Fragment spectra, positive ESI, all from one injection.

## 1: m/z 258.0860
120.9676; 41 "C2H2O4P+ loss of C7H16NNa"
138.1268; 143 "C9H16N+ loss of H2NaO4P"
176.0686; 31
181.0866; 173
200.0410; 34
217.0173; 174
223.0953; 54
223.1145; 47
240.1327; 33
258.0859; 999 "precursor"
Interpretation: Best ion formula, uncertain: C9H18NNaO4P+. Another ion of the same compound would help confirm this. Confidence 0.72. It comes off at 0.4 min.

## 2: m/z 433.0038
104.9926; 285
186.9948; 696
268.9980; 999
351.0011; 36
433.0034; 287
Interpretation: Likely salt cluster ion: C10H15O10Na6+. Confidence 0.83. It comes off at 0.4 min.

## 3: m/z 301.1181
136.9406; 251
180.9783; 85
212.0943; 95
218.9439; 95
227.1186; 211 "C14H15N2O+ loss of C2H2O3"
240.0899; 123 "C14H12N2O2+•"
241.0987; 136 "C14H13N2O2+ loss of C2H4O2"
255.1126; 999 "C15H15N2O2+ loss of CH2O2"
283.1089; 174 "C16H15N2O3+ loss of H2O"
301.1181; 705 "precursor"
Interpretation: Best ion formula, uncertain: C16H17N2O4+. Possibly formed in the source. Confidence 0.78. It comes off at 0.4 min.

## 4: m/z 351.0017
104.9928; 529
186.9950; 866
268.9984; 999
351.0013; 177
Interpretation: Likely salt cluster ion: C8H12O8Na5+. Confidence 0.88. It comes off at 0.4 min.

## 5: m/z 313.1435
91.0549; 798 "C7H7+"
121.0305; 38
146.9553; 26
149.0230; 999 "C8H5O3+ loss of C11H16O"
205.0861; 125 "C12H13O3+ loss of C7H8O"
295.2165; 32
313.1423; 183 "precursor"
Interpretation: Likely Benzyl butyl phthalate, CCCCOC(=O)c1ccccc1C(=O)OCc1ccccc1 or a close isomer (C19H20O4, [M+H]+). Confidence 0.81. It comes off at 0.1 min.
Chance of each structure for C19H20O4 [M+H]+: 45% Benzyl butyl phthalate, CCCCOC(=O)c1ccccc1C(=O)OCc1ccccc1 | 55% not listed

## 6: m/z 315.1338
150.9764; 520
199.1217; 130 "C13H15N2+ loss of C4H4O4"
212.0924; 181 "C10H14NO4+ loss of C7H5N"
224.1072; 127 "C15H14NO+ loss of C2H5NO3"
227.1181; 762 "C14H15N2O+ loss of C3H4O3"
255.1117; 447 "C15H15N2O2+ loss of C2H4O2"
269.1286; 412 "C16H17N2O2+ loss of CH2O2"
287.1403; 426 "C16H19N2O3+ loss of CO"
297.1231; 458 "C17H17N2O3+ loss of H2O"
315.1344; 999 "precursor"
Interpretation: Best ion formula, uncertain: C17H19N2O4+. Confidence 0.59. It comes off at 0.4 min.
Chance of each structure for C17H18N2O4 [M+H]+: 27% C=CC1=C(C)C(=O)NC1=Cc1[nH]c(C=O)c(CCC(=O)O)c1C | 12% C=CC1=C(C)C(=Cc2[nH]c(C=O)c(CCC(=O)O)c2C)NC1=O | 5% CCC1=C(C)C(=O)n2c1cc1c(C)c(CC(=O)O)c(C)n1c2=O | 56% not listed

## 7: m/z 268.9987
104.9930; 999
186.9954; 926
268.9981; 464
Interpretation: Likely salt cluster ion: C6H9O6Na4+. Confidence 0.97. It comes off at 0.4 min.

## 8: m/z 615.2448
268.9986; 52
286.9716; 78
299.1361; 127
315.1372; 77 "C22H19O2+"
409.1411; 81
450.9801; 85
532.9785; 55
579.2226; 72 "C33H31N4O6+ loss of 2 H2O"
597.2314; 452 "C33H33N4O7+ loss of H2O"
615.2433; 999 "precursor"
Interpretation: C33H35N4O8+; most likely C33H34N4O8 as [M+H]+. No structure assigned. A better scan would help confirm this. Confidence 0.82. It comes off at 0.4 min.
Chance of each structure for C33H34N4O8 [M+H]+: 28% COc1cc(-c2ccc(N3CCCN(c4ccc(-c5cc(OC)c(C(=O)O)c(OC)c5)cn4)CC3)nc2)cc(OC)c1C(=O)O | 3% C=CC1=C(C)C(=Cc2[nH]c(C=C3N=C(C=C4NC(=O)C(C)=C4CC(=O)O)C(C)=C3CCC(=O)O)c(CCC(=O)O)c2C)NC1=O (in silico) | 69% not listed

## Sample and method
Sample origin: Homo sapiens
Study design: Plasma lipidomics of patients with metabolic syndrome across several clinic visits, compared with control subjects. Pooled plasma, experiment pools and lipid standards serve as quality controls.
Sample metadata: clinical group: metabolic syndrome; material: plasma; time: visit 3
Dataset: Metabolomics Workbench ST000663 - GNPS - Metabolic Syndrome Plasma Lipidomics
Tags: Metabolomics Workbench, ST000663, MS analysis
